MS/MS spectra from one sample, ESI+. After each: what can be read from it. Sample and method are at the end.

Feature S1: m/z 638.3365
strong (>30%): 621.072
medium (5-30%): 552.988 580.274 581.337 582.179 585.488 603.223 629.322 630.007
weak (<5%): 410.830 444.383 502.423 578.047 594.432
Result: Tentative composition C33H54NO7P2+. This ion alone may not settle the call. Much of the strong signal is not assigned to this ion. Elutes at 12.5 min.

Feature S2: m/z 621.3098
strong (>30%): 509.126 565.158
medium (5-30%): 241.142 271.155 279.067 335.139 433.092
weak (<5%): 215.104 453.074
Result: Ion formula C33H51O7P2+; adduct and structure open. This scan alone may not settle the call. Much of the strong signal is not assigned to this ion. Elutes at 12.2 min.

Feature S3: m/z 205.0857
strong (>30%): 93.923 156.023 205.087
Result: Tentative composition C12H13O3+. This scan alone may not settle the call. Elutes at 14.2 min.

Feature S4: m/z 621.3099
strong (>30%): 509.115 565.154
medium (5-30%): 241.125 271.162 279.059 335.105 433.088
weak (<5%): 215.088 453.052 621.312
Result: Ion formula C33H51O7P2+; adduct and structure open. This scan alone may not settle the call. Much of the strong signal is not assigned to this ion. Elutes at 12.7 min.

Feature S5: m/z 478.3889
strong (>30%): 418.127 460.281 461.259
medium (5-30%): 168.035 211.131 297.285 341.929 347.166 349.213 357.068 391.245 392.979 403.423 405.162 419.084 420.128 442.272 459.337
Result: Tentative composition C29H52NO4+. This scan alone may not settle the call. Much of the strong signal is not assigned to this ion. Elutes at 12.9 min.

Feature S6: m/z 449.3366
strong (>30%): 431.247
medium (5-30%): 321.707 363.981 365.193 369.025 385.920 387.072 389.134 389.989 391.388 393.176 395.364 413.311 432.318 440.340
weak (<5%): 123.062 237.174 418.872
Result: Tentative composition C26H45N2O4+. This scan alone may not settle the call. Much of the strong signal is not assigned to this ion. Elutes at 12.4 min.

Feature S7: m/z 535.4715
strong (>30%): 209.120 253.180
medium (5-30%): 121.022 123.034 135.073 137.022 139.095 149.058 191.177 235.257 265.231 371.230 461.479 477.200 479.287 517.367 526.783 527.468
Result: Ion formula C34H63O4+; adduct and structure open. This scan alone may not settle the call. Much of the strong signal is not assigned to this ion. Elutes at 13.5 min.

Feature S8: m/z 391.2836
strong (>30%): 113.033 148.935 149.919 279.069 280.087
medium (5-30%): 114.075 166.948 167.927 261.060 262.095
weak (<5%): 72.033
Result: Tentative composition C24H39O4+. This scan alone may not settle the call. Much of the strong signal is not assigned to this ion. Elutes at 14.2 min.

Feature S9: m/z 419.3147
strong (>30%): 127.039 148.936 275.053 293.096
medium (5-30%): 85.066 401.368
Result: Tentative composition C26H43O4+. This scan alone may not settle the call. Much of the strong signal is not assigned to this ion. Elutes at 14.0 min.

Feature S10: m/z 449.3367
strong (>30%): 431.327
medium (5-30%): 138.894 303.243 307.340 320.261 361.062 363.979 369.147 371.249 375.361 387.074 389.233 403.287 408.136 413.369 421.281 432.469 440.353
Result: Tentative composition C26H45N2O4+. Elutes at 14.3 min.

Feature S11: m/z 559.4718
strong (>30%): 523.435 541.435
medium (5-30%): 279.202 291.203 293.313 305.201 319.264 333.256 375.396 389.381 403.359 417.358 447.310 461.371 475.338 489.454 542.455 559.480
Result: Tentative composition C36H63O4+. This scan alone may not settle the call. Much of the strong signal is not assigned to this ion. Elutes at 13.1 min.

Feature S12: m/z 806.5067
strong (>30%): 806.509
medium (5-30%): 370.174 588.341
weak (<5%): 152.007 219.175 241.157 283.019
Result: Tentatively CC(C)Cc1cc(Cn2c(=O)n(Cc3cc(CC(C)C)c(O)c(C(C)(C)C)c3)c(=O)n(Cc3cc(CC(C)C)c(O)c(C(C)(C)C)c3)c2=O)cc(C(C)(C)C)c1O or a related isomer (C48H69N3O6, [M+Na]+). Class: Benzene and substituted derivatives. Elutes at 14.2 min.
Fragment ions: 152.007: C3H3N3NaO3+ | 219.175: C15H23O+ | 241.157: C15H22NaO+ | 370.174: C18H25N3NaO4+ | 588.341: C33H47N3NaO5+ | 806.509: C48H69N3NaO6+ precursor
Structure candidates for C48H69N3O6 [M+Na]+, most likely first: 0.30 Irganox 3114, CC(C)(C)c1cc(Cn2c(=O)n(Cc3cc(C(C)(C)C)c(O)c(C(C)(C)C)c3)c(=O)n(Cc3cc(C(C)(C)C)c(O)c(C(C)(C)C)c3)c2=O)cc(C(C)(C)C)c1O | 0.03 CC(C)Cc1cc(Cn2c(=O)n(Cc3cc(CC(C)C)c(O)c(C(C)(C)C)c3)c(=O)n(Cc3cc(CC(C)C)c(O)c(C(C)(C)C)c3)c2=O)cc(C(C)(C)C)c1O | 0.67 none of these

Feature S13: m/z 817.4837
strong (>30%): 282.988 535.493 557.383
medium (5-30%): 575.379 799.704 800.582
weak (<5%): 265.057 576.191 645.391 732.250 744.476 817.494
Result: Tentative composition C40H75NaO13P+. This scan alone may not settle the call. Elutes at 13.8 min.

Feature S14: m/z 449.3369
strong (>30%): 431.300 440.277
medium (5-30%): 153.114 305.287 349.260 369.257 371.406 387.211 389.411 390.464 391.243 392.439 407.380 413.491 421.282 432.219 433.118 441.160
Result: Tentative composition C26H45N2O4+. This scan alone may not settle the call. Elutes at 13.6 min.

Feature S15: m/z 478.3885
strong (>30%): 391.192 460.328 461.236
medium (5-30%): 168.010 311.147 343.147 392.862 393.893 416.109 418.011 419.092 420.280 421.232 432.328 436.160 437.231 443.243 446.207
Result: Tentative composition C29H52NO4+. This scan alone may not settle the call. Much of the strong signal is not assigned to this ion. Elutes at 12.4 min.

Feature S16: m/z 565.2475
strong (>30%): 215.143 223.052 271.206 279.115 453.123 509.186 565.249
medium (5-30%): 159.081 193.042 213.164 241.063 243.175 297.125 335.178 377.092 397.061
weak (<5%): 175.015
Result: Tentative composition C29H43O7P2+. Elutes at 12.1 min.
Fragment ions: 159.081: C11H11O+ | 213.164: C16H21+ | 215.143: C15H19O+ | 223.052: C11H12O3P+ | 241.063: C11H14O4P+ | 243.175: C17H23O+ | 271.206: C19H27O+ | 279.115: C15H20O3P+ | 297.125: C15H22O4P+ | 335.178: C19H28O3P+ | 377.092: C15H23O7P2+ | 397.061: C17H19O7P2+ | 453.123: C21H27O7P2+ | 509.186: C25H35O7P2+ (C4H8 lost) | 565.249: C29H43O7P2+ precursor

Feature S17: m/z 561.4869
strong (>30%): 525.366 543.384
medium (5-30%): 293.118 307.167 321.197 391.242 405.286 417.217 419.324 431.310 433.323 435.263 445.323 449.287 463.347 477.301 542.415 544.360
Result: Ion formula C36H65O4+; adduct and structure open. This scan alone may not settle the call. Much of the strong signal is not assigned to this ion. Elutes at 12.9 min.

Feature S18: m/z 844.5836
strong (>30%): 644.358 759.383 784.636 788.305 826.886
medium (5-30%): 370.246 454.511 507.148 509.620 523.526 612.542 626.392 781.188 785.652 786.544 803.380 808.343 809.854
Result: Tentative composition C49H83NO8P+. This scan alone may not settle the call. Much of the strong signal is not assigned to this ion. Elutes at 14.2 min.

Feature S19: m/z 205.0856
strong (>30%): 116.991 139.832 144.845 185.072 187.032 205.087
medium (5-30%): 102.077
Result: Ion formula C12H13O3+; adduct and structure open. This scan alone may not settle the call. Elutes at 12.3 min.

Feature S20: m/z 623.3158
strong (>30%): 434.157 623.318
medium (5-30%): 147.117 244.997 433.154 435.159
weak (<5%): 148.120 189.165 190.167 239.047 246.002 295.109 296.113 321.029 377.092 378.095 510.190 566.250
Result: Tentative composition C33H51O7P2+. What was isolated is the M+2 isotope of that ion. Elutes at 12.3 min.

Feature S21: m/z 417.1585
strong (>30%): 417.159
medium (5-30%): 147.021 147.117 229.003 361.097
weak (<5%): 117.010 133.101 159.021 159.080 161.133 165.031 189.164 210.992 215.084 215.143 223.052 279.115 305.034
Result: Ion C19H31O6P2+, likely [M+H]+ of C19H30O6P2; structure open. Elutes at 12.5 min.
Fragment ions: 147.021: C5H8O3P+ | 147.117: C11H15+ | 159.021: C6H8O3P+ | 159.080: C11H11O+ | 161.133: C12H17+ | 189.164: C14H21+ | 210.992: C5H9O5P2+ | 215.084: C10H16O3P+ | 215.143: C15H19O+ | 223.052: C11H12O3P+ | 229.003: C5H11O6P2+ | 279.115: C15H20O3P+ | 305.034: C11H15O6P2+ | 361.097: C15H23O6P2+ (C4H8 lost) | 417.159: C19H31O6P2+ precursor
Structure candidates for C19H30O6P2 [M+H]+, most likely first: 0.51 CC(C)(C)c1ccc(OP2OCC3(COP(O)OC3)CO2)c(C(C)(C)C)c1 | 0.49 none of these

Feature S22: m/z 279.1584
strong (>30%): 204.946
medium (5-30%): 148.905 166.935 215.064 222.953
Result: Ion formula C16H23O4+; adduct and structure open. This scan alone may not settle the call. Much of the strong signal is not assigned to this ion. Elutes at 12.2 min.

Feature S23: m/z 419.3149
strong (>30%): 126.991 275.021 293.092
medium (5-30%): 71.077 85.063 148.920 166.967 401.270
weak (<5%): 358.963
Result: Ion formula C26H43O4+; adduct and structure open. This scan alone may not settle the call. Much of the strong signal is not assigned to this ion. Elutes at 13.3 min.

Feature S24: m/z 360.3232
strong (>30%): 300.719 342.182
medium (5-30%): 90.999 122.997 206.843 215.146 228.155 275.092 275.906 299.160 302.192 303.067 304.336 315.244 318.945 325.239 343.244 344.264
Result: Ion formula C22H43NNaO+; adduct and structure open. This ion alone may not settle the call. Much of the strong signal is not assigned to this ion. Elutes at 14.1 min.

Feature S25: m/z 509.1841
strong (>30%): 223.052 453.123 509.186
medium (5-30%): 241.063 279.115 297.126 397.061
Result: Likely metal adduct ion. Elutes at 12.2 min.

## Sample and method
Source: Homo sapiens
Instrument: LTQ Velos ETD
Study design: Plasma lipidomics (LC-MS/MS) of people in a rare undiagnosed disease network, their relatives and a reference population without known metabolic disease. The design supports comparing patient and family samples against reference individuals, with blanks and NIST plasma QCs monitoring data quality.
This injection: material: blood plasma; clinical group: undiagnosed disease network participant (proband or relative); method: LC-MS/MS lipidomics positive mode
Title: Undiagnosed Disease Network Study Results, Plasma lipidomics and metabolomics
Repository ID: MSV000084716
